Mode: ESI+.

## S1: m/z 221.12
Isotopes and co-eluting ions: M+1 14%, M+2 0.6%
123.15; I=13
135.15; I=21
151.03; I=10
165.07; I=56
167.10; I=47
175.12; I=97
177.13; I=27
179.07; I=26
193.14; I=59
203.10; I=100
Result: Best ion formula, uncertain: C13H17O3+. This spectrum alone may not be enough to confirm it. Elutes at 1337 s. CE 35.

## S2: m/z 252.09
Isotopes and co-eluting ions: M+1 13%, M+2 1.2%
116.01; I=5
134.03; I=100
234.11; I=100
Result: Best ion formula, uncertain: C12H14NO5+. This spectrum alone may not be enough to confirm it. Elutes at 1338 s. CE 35.

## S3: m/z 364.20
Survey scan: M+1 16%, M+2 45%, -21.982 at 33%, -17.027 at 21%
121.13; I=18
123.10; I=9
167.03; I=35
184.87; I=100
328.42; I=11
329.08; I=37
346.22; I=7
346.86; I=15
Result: Best ion formula, uncertain: C16H30NO8+. This spectrum alone may not be enough to confirm it. Elutes at 1340 s. CE 35.

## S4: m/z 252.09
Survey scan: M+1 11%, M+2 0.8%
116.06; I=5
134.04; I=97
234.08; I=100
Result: Best ion formula, uncertain: C12H14NO5+. This spectrum alone may not be enough to confirm it. Elutes at 1341 s. CE 35.

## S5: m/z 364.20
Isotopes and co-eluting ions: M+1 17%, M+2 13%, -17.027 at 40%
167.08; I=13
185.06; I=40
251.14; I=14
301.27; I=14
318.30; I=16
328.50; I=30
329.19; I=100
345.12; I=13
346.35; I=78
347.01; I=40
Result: Best ion formula, uncertain: C16H30NO8+. This spectrum alone may not be enough to confirm it. Elutes at 1351 s. CE 35.

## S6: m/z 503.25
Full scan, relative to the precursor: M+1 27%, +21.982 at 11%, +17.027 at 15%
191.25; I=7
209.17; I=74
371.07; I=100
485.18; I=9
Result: Best ion formula, uncertain: C24H39O11+. This spectrum alone may not be enough to confirm it. Elutes at 1352 s. CE 35.

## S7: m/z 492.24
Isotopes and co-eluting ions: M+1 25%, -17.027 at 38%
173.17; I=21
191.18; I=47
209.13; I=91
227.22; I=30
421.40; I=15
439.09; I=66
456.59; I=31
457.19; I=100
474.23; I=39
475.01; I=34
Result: Best ion formula, uncertain: C22H38NO11+. This spectrum alone may not be enough to confirm it. Elutes at 1353 s. CE 35.

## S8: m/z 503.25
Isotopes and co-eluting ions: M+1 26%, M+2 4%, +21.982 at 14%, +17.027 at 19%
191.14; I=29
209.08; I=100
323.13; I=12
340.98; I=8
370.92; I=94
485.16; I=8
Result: Best ion formula, uncertain: C24H39O11+. This spectrum alone may not be enough to confirm it. Elutes at 1354 s. CE 35.

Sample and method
Listed for the study as a whole: Medicago truncatula, blank sample
Mass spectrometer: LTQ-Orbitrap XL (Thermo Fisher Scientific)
This injection: tissue: shoot; treatment: Unlabeled; cultivar: Jemalong A17; organism: Medicago truncatula
Data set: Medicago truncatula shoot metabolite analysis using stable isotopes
